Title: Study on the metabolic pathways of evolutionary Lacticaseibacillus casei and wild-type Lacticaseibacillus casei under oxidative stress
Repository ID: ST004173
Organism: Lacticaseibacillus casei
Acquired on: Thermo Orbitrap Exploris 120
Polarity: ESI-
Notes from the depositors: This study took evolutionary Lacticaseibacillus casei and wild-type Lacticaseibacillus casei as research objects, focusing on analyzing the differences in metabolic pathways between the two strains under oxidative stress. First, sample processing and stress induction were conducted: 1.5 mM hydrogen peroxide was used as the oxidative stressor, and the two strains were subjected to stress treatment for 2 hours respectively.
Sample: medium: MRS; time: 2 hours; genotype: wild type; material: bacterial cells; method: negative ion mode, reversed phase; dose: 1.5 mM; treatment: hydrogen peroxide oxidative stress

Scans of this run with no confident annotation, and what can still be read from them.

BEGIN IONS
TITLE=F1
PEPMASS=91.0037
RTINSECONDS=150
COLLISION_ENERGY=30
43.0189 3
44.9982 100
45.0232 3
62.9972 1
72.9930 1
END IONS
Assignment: The ion is C2H3O4-. This scan alone may not settle the call. Estimated probability 0.93.
Peak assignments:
- 44.9982: CHO2-

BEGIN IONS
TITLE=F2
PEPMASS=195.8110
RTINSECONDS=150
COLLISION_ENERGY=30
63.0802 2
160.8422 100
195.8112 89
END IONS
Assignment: Likely inorganic or metal-containing ion. This scan alone may not settle the call. Estimated probability 0.77.

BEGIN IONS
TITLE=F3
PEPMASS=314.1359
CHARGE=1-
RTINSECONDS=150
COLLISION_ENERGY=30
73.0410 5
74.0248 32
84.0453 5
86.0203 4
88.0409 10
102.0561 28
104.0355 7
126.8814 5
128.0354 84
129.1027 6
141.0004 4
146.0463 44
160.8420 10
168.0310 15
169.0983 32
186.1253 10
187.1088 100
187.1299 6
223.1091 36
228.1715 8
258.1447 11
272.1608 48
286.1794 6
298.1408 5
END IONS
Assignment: Ion formula probably C13H20N3O6-. Likely class: Carboxylic acids and derivatives. Possibly formed in the source. Estimated probability 0.84.
Peak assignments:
- 223.1091: C11H15N2O3-
- 187.1088: C8H15N2O3-
- 186.1253: C8H16N3O2-
- 169.0983: C8H13N2O2-
- 168.0310: C7H6NO4-
- 146.0463: C5H8NO4-
- 129.1027: C6H13N2O-
- 128.0354: C5H6NO3-
- 104.0355: C3H6NO3-
- 102.0561: C4H8NO2-
- 88.0409: C3H6NO2-
- 84.0453: C4H6NO-
- 74.0248: C2H4NO2-
- 73.0410: C2H5N2O-

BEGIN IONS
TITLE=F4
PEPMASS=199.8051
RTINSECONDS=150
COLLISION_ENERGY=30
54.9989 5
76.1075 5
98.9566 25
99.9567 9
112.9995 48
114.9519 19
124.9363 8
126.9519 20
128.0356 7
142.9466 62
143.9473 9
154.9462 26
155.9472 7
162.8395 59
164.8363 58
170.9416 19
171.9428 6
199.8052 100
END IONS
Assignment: Likely inorganic or metal-containing ion. Estimated probability 0.80. The spectrum may be mixed.

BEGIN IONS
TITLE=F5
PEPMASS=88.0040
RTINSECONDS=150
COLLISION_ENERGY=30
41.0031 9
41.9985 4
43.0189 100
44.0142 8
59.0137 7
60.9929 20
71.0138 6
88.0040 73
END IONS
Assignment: Neutral losses: HCN to 60.9929. Fragments with one fitting formula: 41.0031 C2HO-.

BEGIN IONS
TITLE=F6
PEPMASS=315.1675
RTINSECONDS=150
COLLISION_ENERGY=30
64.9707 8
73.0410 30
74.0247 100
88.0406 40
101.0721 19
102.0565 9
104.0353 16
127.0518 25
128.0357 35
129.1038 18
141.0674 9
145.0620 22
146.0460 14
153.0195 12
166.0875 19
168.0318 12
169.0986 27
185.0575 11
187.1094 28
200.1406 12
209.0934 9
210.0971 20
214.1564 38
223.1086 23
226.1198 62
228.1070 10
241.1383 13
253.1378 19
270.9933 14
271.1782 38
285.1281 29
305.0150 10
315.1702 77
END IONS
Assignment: Neutral losses: CO2 to 271.1782. Formula candidates: C13H23N4O5- (86% of fragment height). Top candidate: [M-H]- of C13H24N4O5. Under C13H23N4O5-: assigned ions: 271.1782 C12H23N4O3-, 226.1198 C10H16N3O3-, 223.1086 C11H15N2O3-, 214.1564 C10H20N3O2-, 209.0934 C10H13N2O3-, 200.1406 C9H18N3O2-, 187.1094 C8H15N2O3-, 185.0575 C7H9N2O4-, 169.0986 C8H13N2O2-, 166.0875 C9H12NO2-, 153.0195 C7H5O4-, 146.0460 C5H8NO4-, 145.0620 C5H9N2O3-, 141.0674 C6H9N2O2-, 129.1038 C6H13N2O-, 128.0357 C5H6NO3-, 127.0518 C5H7N2O2-, 104.0353 C3H6NO3-, 102.0565 C4H8NO2-, 101.0721 C4H9N2O-, 88.0406 C3H6NO2-, 74.0247 C2H4NO2-, 73.0410 C2H5N2O-.

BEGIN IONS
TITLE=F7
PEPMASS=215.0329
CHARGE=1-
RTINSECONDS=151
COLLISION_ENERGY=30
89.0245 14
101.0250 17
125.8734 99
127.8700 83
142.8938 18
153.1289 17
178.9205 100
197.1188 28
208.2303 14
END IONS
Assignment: Likely inorganic or metal-containing ion. Estimated probability 0.80.

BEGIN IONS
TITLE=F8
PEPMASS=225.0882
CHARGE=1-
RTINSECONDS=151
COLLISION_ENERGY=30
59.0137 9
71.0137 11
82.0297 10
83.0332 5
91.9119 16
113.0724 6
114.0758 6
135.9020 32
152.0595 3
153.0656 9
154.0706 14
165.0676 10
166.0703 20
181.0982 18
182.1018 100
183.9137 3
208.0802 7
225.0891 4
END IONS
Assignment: Ion formula probably C10H13N2O4-. Some main peaks are unassigned, so the spectrum may be mixed.

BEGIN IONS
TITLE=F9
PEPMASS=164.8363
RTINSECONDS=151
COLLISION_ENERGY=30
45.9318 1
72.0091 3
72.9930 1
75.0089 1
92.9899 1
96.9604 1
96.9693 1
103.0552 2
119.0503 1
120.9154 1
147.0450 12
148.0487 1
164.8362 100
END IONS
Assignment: Not annotated.

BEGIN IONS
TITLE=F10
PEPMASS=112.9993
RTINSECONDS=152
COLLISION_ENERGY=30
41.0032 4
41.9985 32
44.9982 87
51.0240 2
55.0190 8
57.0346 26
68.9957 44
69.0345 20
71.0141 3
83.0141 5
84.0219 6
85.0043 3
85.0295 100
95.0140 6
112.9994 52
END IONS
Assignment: C3HN2O3-; most likely C3H2N2O3 as [M-H]-. No structure assigned. The spectrum may be mixed.

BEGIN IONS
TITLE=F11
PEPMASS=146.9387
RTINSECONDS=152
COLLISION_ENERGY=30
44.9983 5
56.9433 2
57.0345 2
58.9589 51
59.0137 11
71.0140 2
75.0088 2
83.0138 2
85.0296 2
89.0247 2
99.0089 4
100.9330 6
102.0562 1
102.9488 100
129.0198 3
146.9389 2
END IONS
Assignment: Probably not a sample metabolite as such: iron adduct ion, FeC2H3O4-. Estimated probability 0.97.

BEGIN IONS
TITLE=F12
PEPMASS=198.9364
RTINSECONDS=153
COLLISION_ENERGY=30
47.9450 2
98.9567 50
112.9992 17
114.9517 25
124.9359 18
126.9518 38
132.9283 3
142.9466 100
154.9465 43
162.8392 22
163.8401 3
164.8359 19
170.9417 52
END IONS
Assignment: Likely inorganic or metal-containing ion. Estimated probability 0.80.

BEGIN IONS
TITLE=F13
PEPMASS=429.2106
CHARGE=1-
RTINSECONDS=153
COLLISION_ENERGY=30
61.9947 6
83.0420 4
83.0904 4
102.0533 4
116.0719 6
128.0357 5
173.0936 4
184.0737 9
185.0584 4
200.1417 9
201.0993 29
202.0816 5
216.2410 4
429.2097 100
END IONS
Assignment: C17H29N6O7-; most likely C17H30N6O7 as [M-H]-. No structure assigned. This scan alone may not settle the call. Estimated probability 0.90.
Peak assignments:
- 429.2097: C17H29N6O7- precursor
- 201.0993: C7H13N4O3-
- 185.0584: C8H5N6-
- 184.0737: C7H10N3O3-
- 173.0936: C7H13N2O3-
- 128.0357: C5H6NO3-
- 116.0719: C5H10NO2-

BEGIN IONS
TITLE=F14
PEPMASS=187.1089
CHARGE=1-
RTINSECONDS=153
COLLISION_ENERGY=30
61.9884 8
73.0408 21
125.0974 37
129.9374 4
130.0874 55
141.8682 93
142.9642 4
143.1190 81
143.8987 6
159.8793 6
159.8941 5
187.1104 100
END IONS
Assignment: Neutral losses: CO2 to 143.1190. Fragments with one fitting formula: 143.1190 C7H15N2O-, 130.0874 C6H12NO2-, 125.0974 C8H13O-, 73.0408 C2H5N2O-.

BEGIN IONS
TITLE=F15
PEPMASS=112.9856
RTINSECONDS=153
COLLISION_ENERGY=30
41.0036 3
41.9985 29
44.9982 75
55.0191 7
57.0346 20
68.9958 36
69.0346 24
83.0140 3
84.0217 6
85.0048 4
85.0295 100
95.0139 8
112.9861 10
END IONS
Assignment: The ion is C2F3O2-. Some main peaks are unassigned, so the spectrum may be mixed. The spectrum may be mixed.

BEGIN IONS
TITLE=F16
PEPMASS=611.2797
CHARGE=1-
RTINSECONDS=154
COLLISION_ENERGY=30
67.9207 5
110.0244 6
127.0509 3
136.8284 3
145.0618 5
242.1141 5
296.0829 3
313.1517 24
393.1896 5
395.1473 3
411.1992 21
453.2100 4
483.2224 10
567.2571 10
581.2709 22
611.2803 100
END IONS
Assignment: C25H39N8O10-; most likely C25H40N8O10 as [M-H]-. No structure assigned. Estimated probability 0.83.
Peak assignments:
- 611.2803: C25H39N8O10- precursor
- 453.2100: C19H29N6O7-
- 393.1896: C17H25N6O5-
- 313.1517: C13H21N4O5-
- 296.0829: C19H10N3O-
- 242.1141: C10H16N3O4-
- 145.0618: C5H9N2O3-
- 127.0509: C5H7N2O2-
- 110.0244: C5H4NO2-
